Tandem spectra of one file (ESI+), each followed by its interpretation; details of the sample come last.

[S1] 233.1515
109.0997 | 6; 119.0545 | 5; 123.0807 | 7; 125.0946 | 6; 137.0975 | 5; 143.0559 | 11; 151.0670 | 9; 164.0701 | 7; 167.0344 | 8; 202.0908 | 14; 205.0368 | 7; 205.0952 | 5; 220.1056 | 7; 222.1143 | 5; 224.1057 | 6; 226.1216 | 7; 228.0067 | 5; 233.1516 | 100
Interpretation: The ion is C13H22NaO2+. Another ion of the same compound would help confirm this. Retention time: 3.4 min.

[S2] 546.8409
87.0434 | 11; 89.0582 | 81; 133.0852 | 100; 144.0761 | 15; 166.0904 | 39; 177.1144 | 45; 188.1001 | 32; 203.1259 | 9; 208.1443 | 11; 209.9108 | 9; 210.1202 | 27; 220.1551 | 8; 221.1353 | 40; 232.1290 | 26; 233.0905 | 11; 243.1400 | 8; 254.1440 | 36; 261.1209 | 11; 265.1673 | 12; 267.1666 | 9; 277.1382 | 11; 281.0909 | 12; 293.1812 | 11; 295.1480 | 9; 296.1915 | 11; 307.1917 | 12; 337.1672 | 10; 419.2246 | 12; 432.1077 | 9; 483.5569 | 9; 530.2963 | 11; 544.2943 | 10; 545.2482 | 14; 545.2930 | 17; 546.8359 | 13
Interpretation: Small ions: 144.0761 C5H10N3O2+, 87.0434 C4H7O2+. Retention time: 3.4 min.

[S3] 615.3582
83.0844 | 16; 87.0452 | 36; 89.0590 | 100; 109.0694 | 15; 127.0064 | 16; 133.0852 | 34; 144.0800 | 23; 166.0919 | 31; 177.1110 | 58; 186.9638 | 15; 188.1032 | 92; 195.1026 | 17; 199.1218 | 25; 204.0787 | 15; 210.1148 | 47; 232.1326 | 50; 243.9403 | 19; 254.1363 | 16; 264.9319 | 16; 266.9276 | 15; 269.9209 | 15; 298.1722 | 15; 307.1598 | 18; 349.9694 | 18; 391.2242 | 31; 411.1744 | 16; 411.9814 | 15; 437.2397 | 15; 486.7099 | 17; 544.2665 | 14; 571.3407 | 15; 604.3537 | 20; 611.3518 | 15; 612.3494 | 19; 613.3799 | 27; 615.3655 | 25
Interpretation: Small ions: 144.0800 C10H10N+, 89.0590 C4H9O2+. Retention time: 3.5 min.

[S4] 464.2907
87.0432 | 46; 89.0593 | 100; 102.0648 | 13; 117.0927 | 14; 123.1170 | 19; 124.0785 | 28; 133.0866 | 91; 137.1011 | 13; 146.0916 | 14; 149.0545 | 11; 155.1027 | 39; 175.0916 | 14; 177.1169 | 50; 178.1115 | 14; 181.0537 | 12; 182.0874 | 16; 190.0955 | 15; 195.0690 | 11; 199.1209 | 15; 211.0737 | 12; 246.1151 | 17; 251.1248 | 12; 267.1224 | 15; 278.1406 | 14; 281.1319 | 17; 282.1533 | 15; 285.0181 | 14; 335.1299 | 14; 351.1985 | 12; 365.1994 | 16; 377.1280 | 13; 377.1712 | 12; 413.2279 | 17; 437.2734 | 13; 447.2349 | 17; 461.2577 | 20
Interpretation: Ion formula probably C28H38N3O3+. Retention time: 3.5 min.

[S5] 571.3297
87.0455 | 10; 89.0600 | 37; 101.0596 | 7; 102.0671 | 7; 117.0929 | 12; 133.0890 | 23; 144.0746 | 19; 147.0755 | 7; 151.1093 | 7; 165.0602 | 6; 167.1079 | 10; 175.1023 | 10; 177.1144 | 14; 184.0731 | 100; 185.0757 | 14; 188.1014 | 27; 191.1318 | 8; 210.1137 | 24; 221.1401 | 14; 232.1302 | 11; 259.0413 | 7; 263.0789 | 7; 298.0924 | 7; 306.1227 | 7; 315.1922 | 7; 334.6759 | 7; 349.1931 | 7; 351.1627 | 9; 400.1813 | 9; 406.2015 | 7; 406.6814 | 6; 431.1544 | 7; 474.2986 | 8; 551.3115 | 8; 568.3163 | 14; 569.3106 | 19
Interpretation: Small ions: 147.0755 C5H11N2O3+, 101.0596 C5H9O2+, 89.0600 C4H9O2+. Retention time: 3.4 min.

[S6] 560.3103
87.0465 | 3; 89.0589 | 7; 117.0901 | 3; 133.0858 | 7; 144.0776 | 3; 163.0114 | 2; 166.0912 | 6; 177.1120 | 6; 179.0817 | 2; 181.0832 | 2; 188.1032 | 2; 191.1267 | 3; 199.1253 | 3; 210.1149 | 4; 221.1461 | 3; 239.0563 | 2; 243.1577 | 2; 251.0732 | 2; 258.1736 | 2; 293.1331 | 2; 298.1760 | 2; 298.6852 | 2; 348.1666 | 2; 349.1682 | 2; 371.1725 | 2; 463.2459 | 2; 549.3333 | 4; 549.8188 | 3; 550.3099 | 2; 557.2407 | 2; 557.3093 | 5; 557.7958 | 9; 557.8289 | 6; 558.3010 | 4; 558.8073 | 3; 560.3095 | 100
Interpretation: Small ions: 133.0858 C6H13O3+, 89.0589 C4H9O2+. Retention time: 3.4 min.

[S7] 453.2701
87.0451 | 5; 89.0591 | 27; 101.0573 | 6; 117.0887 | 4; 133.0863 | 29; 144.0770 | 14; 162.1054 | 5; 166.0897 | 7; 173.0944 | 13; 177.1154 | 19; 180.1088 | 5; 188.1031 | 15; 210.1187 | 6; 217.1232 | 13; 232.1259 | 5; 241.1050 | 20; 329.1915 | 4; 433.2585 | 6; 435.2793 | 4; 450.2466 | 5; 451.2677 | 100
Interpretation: Ion formula probably C21H41O10+. This scan alone may not settle the call. Retention time: 3.4 min.

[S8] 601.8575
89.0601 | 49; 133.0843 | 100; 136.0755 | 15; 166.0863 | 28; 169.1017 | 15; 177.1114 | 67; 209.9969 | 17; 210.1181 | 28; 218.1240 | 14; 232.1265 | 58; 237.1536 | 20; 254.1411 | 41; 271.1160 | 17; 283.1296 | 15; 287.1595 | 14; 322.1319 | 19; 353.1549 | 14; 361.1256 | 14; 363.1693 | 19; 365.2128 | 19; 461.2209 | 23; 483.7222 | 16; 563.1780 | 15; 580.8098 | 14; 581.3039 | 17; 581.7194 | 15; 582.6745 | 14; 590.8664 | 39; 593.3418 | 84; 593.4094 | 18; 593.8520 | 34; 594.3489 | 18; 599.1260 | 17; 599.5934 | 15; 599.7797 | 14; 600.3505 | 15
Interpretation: Small ions: 169.1017 C13H13+, 166.0863 C9H12NO2+, 136.0755 C8H10NO+, 89.0601 C4H9O2+. Retention time: 3.5 min.

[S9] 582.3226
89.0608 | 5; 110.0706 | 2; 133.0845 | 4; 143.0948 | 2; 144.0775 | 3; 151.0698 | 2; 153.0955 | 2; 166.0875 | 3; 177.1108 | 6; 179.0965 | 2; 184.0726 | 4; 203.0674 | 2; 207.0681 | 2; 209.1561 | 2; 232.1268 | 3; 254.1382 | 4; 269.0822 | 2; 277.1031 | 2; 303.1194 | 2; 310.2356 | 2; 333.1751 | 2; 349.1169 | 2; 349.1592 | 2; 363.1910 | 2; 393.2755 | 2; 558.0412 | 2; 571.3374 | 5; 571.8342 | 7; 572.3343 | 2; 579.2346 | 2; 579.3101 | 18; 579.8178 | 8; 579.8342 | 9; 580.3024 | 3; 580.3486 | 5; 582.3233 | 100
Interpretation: Ion formula probably C28H49NNaO10+. Another ion of the same compound would help confirm this. Retention time: 3.4 min.

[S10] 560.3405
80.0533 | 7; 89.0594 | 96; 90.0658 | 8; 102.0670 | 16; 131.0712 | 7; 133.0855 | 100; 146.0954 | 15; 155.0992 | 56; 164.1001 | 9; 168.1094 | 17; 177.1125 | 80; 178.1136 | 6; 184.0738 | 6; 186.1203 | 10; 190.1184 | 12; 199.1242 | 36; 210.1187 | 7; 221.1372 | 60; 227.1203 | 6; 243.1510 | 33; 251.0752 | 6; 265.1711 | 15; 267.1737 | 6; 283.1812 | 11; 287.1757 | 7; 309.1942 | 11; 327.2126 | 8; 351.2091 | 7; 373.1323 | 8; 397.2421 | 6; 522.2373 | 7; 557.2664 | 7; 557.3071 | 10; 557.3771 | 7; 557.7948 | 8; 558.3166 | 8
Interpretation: Ion formula probably C28H50NO10+. This scan alone may not settle the call. Confidence 0.82. Retention time: 3.4 min.
Annotated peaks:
- m/z 89.0594 C4H9O2+
- m/z 133.0855 C6H13O3+
- m/z 146.0954 C10H12N+
- m/z 177.1125 C8H17O4+
- m/z 221.1372 C10H21O5+
- m/z 251.0752 C9H15O8+
- m/z 267.1737 C19H23O+
- m/z 309.1942 C17H27NO4+•
- m/z 397.2421 C18H37O9+

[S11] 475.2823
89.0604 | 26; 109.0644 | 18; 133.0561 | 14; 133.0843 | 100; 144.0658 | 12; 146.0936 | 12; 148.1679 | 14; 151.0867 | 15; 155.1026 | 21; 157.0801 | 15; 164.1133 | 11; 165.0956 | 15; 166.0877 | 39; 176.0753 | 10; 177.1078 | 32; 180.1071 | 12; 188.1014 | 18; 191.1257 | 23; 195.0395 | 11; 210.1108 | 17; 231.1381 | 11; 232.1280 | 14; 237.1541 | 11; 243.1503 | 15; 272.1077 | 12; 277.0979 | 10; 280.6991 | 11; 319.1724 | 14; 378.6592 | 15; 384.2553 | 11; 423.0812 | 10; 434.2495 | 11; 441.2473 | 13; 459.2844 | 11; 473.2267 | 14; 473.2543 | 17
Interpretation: Small ions: 151.0867 C8H11N2O+, 144.0658 C6H10NO3+, 109.0644 C7H9O+. Retention time: 3.5 min.

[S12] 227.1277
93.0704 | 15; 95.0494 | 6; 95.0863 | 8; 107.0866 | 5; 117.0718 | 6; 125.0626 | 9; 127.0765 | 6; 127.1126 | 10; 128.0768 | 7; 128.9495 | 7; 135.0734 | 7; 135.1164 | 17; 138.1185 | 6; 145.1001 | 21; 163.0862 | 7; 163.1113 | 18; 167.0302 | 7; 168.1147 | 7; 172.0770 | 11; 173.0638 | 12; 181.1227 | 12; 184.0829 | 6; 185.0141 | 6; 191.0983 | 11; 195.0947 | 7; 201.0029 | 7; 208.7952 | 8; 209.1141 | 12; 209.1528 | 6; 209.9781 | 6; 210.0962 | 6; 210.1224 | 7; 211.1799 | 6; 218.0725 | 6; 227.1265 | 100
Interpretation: The ion is C12H19O4+. Retention time: 3.5 min.

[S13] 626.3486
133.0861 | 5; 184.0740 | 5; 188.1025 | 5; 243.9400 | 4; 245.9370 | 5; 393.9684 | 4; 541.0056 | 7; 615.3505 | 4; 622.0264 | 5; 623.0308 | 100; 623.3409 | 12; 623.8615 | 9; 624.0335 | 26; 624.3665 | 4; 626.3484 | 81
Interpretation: Ion formula probably C30H53NNaO11+. Another ion of the same compound would help confirm this. Much of the strong signal is not assigned to this ion. Retention time: 3.5 min.

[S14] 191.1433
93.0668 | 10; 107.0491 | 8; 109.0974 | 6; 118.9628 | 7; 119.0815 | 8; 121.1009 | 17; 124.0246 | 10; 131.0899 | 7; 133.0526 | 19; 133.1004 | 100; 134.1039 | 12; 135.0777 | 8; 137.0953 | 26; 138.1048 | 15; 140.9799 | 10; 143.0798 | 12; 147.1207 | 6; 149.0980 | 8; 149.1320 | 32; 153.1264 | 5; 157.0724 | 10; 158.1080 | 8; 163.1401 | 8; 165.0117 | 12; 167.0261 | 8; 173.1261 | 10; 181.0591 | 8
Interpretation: Ion formula probably C13H19O+. Confidence 0.90. Retention time: 3.4 min.
Possible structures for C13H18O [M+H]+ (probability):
- C=CC=CC1=C(C)C(=O)CCC1(C)C, p=11%
- Megastigmatrienone, C=CC=CC1C(C)=CC(=O)CC1(C)C, p=9%
- 4-(2,6,6-trimethylcyclohexa-2,4-dien-1-yl)but-3-en-2-one, CC(=O)C=CC1C(C)=CC=CC1(C)C, p=3%
- other, p=77%
Annotated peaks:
- m/z 107.0491 C7H7O+ (loss of C6H12)
- m/z 121.1009 C9H13+ (loss of C4H6O)
- m/z 133.1004 C10H13+ (loss of C3H6O)
- m/z 137.0953 C9H13O+ (loss of C4H6)
- m/z 149.1320 C11H17+ (loss of C2H2O)
- m/z 153.1264 C10H17O+ (loss of C3H2)

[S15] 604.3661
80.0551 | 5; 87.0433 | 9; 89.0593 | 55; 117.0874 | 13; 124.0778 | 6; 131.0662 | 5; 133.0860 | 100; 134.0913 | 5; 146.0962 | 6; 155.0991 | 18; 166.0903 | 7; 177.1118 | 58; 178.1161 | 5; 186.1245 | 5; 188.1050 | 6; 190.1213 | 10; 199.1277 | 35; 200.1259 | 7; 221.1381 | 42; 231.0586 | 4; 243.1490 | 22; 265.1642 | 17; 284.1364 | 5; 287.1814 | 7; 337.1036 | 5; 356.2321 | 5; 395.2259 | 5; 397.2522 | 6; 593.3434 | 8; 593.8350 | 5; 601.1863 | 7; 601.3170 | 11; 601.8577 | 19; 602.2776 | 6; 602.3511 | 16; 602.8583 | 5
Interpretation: Ion formula probably C30H54NO11+. This scan alone may not settle the call. Confidence 0.85. Retention time: 3.5 min.
Annotated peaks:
- m/z 87.0433 C4H7O2+
- m/z 89.0593 C4H9O2+
- m/z 133.0860 C6H13O3+
- m/z 146.0962 C10H12N+
- m/z 177.1118 C8H17O4+
- m/z 190.1213 C12H16NO+
- m/z 221.1381 C10H21O5+
- m/z 265.1642 C12H25O6+
- m/z 395.2259 C18H35O9+

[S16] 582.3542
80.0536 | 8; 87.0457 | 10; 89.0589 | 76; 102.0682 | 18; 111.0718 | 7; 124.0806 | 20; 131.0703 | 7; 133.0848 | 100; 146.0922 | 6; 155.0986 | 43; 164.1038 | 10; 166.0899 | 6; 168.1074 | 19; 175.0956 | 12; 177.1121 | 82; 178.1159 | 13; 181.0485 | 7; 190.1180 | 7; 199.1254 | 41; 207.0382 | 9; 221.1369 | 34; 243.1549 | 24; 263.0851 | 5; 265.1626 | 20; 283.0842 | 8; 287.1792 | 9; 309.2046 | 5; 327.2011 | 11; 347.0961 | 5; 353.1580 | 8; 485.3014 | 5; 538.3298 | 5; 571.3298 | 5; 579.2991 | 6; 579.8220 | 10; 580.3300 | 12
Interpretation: Small ions: 146.0922 C5H12N3O2+, 131.0703 C6H11O3+, 89.0589 C4H9O2+. Retention time: 3.4 min.
